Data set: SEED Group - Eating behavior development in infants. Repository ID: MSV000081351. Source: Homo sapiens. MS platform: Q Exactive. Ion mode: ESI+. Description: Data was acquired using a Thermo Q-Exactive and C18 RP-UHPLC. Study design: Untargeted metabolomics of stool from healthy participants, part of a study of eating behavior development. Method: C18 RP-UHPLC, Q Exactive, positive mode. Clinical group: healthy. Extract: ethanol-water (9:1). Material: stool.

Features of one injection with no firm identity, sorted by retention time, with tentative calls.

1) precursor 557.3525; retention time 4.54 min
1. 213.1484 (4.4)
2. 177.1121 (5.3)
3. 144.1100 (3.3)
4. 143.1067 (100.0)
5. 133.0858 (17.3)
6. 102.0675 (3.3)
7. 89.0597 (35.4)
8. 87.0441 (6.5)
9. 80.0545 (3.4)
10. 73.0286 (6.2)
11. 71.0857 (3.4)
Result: Likely CCCCCC(=O)OCCOCCOCCOCCOCCOCCOCCOCCOCCOCCO (C26H52O12, [M+H]+).
Peak assignments: 73.0286 C3H5O2+ | 87.0441 C4H7O2+ | 89.0597 C4H9O2+ (piece *CCOCCO) | 143.1067 C8H15O2+ (piece *CCOC(=O)CCCCC) | 177.1121 C8H17O4+ (piece *CCOCCOCCOCCO) | 213.1484 C12H21O3+
Candidates for C26H52O12 [M+H]+, with the chance of each: CCCCCC(=O)OCCOCCOCCOCCOCCOCCOCCOCCOCCOCCO (74%) | none of these (26%)

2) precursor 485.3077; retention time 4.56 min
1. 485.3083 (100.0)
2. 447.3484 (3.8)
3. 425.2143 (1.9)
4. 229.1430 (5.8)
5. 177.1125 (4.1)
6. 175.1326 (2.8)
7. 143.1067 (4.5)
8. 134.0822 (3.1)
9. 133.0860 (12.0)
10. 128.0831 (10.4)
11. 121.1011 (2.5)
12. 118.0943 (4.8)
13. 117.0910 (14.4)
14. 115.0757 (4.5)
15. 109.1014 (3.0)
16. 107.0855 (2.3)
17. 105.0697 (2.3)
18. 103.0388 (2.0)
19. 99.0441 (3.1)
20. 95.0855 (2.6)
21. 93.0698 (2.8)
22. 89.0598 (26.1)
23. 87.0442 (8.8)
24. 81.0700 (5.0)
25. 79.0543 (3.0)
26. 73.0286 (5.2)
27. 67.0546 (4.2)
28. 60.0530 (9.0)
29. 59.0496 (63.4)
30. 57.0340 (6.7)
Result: Small ions: 143.1067 C8H15O2+, 117.0910 C6H13O2+, 115.0757 C6H11O2+, 89.0598 C4H9O2+, 87.0442 C4H7O2+, 81.0700 C6H9+, 73.0286 C3H5O2+, 67.0546 C5H7+, 59.0496 C3H7O+, 57.0340 C3H5O+. Often a marker: 89.0598 (polyethylene glycol unit); isomers are possible. Candidate ion formulas, none certain: C24H46NaO8+ (84% of fragment height). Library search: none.

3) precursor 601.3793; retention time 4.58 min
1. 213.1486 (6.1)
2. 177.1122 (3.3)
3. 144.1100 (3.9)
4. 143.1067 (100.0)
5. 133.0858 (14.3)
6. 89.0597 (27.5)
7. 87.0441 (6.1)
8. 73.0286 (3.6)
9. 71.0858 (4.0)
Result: Tentative composition C28H57O13+.
Peak assignments: 71.0858 C5H11+ | 87.0441 C4H7O2+ | 89.0597 C4H9O2+ | 143.1067 C8H15O2+ | 213.1486 C12H21O3+

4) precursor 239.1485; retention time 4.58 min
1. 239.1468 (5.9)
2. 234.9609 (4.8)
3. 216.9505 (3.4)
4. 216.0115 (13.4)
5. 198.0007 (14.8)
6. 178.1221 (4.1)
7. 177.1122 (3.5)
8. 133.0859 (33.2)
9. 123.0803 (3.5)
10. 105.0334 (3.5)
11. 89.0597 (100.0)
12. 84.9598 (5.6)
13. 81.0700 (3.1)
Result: Likely pentaethylene glycol, OCCOCCOCCOCCOCCO (C10H22O6, [M+H]+). Likely class: Organooxygen compounds.
Peak assignments: 89.0597 C4H9O2+ (piece *CCOCCO) | 239.1468 C10H23O6+ precursor
Candidates for C10H22O6 [M+H]+, with the chance of each: pentaethylene glycol, OCCOCCOCCOCCOCCO (85%) | none of these (15%)

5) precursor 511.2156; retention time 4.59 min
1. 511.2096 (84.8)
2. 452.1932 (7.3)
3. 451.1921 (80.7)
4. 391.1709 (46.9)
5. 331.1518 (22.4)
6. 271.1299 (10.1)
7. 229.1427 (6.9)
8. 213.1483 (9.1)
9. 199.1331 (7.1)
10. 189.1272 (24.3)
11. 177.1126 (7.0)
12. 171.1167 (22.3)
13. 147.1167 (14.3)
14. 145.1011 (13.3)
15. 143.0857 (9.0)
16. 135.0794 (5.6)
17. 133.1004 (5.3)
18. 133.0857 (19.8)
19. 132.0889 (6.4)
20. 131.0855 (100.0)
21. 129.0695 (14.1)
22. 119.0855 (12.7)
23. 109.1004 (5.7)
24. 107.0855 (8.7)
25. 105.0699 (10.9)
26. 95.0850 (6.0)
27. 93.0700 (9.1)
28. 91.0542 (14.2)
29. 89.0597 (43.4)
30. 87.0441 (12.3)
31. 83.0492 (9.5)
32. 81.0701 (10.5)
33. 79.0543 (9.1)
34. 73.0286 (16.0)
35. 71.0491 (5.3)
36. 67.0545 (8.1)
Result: Losses from the precursor: C6H12O6 to 331.1518. Small ions: 171.1167 C13H15+, 147.1167 C11H15+, 145.1011 C11H13+, 143.0857 C11H11+, 131.0855 C10H11+, 129.0695 C10H9+, 119.0855 C9H11+, 107.0855 C8H11+, 105.0699 C8H9+, 95.0850 C7H11+, 93.0700 C7H9+, 91.0542 C7H7+, 89.0597 C4H9O2+, 87.0441 C4H7O2+, 83.0492 C5H7O+, 81.0701 C6H9+, 79.0543 C6H7+, 73.0286 C3H5O2+, 71.0491 C4H7O+, 67.0545 C5H7+. Often a marker: 89.0597 (polyethylene glycol unit); isomers are possible. No confident formula. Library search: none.

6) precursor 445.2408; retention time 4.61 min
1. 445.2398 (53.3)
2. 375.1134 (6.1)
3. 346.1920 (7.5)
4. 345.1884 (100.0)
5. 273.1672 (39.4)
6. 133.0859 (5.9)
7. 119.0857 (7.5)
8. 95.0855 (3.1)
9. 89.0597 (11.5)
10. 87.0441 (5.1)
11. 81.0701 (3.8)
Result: Tentative composition C18H33N6O7+. This spectrum alone may not be enough to confirm it.
Peak assignments: 87.0441 C4H7O2+ | 89.0597 C4H9O2+ | 119.0857 C9H11+ | 273.1672 C10H21N6O3+ (loss of C8H12O4) | 345.1884 C13H25N6O5+ (loss of C5H8O2) | 445.2398 C18H33N6O7+ precursor

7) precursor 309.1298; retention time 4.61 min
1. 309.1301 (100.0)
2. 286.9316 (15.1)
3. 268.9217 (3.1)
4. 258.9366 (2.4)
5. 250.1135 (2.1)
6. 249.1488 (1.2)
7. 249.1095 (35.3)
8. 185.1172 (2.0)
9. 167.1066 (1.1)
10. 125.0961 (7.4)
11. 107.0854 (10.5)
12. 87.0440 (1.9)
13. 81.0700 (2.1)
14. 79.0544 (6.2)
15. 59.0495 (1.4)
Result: Tentative composition C14H22NaO6+. This scan alone may not settle the call.
Peak assignments: 79.0544 C6H7+ | 81.0700 C6H9+ | 87.0440 C4H7O2+ | 107.0854 C8H11+ | 125.0961 C8H13O+ (loss of C6H9NaO5) | 185.1172 C10H17O3+ (loss of C4H5NaO3) | 249.1095 C12H18NaO4+ (loss of C2H4O2) | 309.1301 C14H22NaO6+ precursor

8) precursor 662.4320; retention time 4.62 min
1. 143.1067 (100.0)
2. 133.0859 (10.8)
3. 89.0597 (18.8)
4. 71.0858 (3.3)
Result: Likely CCCCCC(=O)OCCOCCOCCOCCOCCOCCOCCOCCOCCOCCOCCOCCO (C30H60O14, [M+NH4]+). Likely class: Fatty Acyls.
Peak assignments: 89.0597 C4H9O2+ (piece *CCOCCO) | 143.1067 C8H15O2+ (piece *CCOC(=O)CCCCC)
Candidates for C30H60O14 [M+NH4]+, with the chance of each: CCCCCC(=O)OCCOCCOCCOCCOCCOCCOCCOCCOCCOCCOCCOCCO (74%) | none of these (26%)
